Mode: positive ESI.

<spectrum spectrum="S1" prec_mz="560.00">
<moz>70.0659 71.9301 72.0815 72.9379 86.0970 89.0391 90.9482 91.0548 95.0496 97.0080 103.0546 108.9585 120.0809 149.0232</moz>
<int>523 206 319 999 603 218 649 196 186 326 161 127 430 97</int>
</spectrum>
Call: Reads as inorganic or metal-containing ion. This scan alone may not settle the call. Elutes at 11.0 min.

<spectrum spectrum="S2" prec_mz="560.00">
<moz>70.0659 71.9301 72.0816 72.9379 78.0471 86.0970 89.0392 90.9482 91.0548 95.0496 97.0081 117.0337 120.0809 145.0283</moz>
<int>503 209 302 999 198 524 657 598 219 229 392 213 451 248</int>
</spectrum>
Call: Reads as inorganic or metal-containing ion. This scan alone may not settle the call. Elutes at 11.1 min.

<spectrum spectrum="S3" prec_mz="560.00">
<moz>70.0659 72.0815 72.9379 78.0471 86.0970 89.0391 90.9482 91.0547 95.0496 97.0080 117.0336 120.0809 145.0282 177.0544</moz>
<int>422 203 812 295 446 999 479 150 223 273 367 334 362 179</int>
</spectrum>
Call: Reads as inorganic or metal-containing ion. This scan alone may not settle the call. Elutes at 11.1 min.

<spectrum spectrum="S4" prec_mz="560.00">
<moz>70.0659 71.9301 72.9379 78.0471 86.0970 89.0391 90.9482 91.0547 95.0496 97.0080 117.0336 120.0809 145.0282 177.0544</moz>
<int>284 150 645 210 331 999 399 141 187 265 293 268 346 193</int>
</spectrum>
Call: Reads as inorganic or metal-containing ion. This scan alone may not settle the call. Elutes at 11.1 min.

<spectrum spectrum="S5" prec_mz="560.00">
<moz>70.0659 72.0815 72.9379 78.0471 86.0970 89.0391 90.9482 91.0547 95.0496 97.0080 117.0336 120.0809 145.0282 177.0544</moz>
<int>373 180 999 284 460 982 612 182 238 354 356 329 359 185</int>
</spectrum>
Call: Reads as inorganic or metal-containing ion. This scan alone may not settle the call. Elutes at 11.1 min.

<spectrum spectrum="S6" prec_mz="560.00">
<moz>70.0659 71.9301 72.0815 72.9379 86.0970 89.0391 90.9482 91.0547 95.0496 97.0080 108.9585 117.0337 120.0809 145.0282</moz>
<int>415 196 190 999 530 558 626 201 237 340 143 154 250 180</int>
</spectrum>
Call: Reads as inorganic or metal-containing ion. This scan alone may not settle the call. Elutes at 11.1 min.

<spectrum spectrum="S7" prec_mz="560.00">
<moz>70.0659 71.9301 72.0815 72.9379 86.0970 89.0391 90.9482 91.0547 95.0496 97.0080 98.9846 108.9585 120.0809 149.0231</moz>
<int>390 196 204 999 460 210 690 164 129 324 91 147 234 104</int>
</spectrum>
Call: Reads as inorganic or metal-containing ion. This scan alone may not settle the call. Elutes at 11.2 min.

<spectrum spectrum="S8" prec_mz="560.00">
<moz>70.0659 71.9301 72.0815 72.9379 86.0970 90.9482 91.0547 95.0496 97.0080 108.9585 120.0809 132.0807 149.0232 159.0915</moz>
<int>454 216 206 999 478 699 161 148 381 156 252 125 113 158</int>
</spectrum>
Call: Reads as inorganic or metal-containing ion. This scan alone may not settle the call. Elutes at 11.2 min.

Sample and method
Instrument: Q Exactive
Run details: material: sewage sludge
Study: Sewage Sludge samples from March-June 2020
